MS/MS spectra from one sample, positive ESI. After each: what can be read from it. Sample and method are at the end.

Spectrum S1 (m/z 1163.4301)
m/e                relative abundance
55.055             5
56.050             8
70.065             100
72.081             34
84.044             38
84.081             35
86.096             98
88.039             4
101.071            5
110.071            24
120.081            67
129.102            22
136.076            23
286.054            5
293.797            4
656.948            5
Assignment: Small ions: 136.076 C8H10NO+, 129.102 C6H13N2O+, 120.081 C8H10N+, 110.071 C5H8N3+, 86.096 C5H12N+, 84.081 C5H10N+, 84.044 C4H6NO+, 72.081 C4H10N+, 70.065 C4H8N+, 56.050 C3H6N+, 55.055 C4H7+. Possible markers: 136.076 (tyrosine immonium), 120.081 (phenylalanine immonium), 110.071 (histidine immonium). Elutes at 290 s.

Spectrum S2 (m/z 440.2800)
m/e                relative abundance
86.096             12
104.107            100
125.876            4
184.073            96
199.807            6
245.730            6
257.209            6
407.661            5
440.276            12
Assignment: Small ions: 104.107 C5H14NO+, 86.096 C5H12N+. Possible markers: 104.107 (choline). Ranked ion formulas (unconfirmed): C27H38NO4+ (63% of fragment height). Elutes at 302 s.

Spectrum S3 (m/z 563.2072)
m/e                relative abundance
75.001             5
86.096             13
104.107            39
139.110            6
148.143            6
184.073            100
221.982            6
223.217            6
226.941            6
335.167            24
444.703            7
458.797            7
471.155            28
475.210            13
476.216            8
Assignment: Small ions: 104.107 C5H14NO+, 86.096 C5H12N+. Possible markers: 104.107 (choline). Elutes at 378 s.

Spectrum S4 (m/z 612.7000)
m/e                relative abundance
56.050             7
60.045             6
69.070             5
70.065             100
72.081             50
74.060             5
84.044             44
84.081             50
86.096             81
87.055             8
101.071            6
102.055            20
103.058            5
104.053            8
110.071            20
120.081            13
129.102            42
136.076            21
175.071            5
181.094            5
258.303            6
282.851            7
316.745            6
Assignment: Small ions: 136.076 C8H10NO+, 129.102 C6H13N2O+, 120.081 C8H10N+, 110.071 C5H8N3+, 102.055 C4H8NO2+, 101.071 C4H9N2O+, 87.055 C3H7N2O+, 86.096 C5H12N+, 84.081 C5H10N+, 84.044 C4H6NO+, 74.060 C3H8NO+, 72.081 C4H10N+, 70.065 C4H8N+, 60.045 C2H6NO+, 56.050 C3H6N+. Possible markers: 136.076 (tyrosine immonium), 110.071 (histidine immonium), 86.096 (leucine or isoleucine immonium). Elutes at 225 s.

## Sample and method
Sample origin: Mus musculus
Acquired on: Q Exactive
Study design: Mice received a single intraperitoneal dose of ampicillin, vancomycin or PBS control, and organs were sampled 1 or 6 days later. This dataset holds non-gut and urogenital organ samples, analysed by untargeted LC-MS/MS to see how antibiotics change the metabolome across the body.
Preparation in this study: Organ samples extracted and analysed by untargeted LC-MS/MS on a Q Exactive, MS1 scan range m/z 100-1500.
Sample: material: lung; sex: female
Study: ABX 3D Mouse Plates 22-28
Tags: 3DMouse
Repository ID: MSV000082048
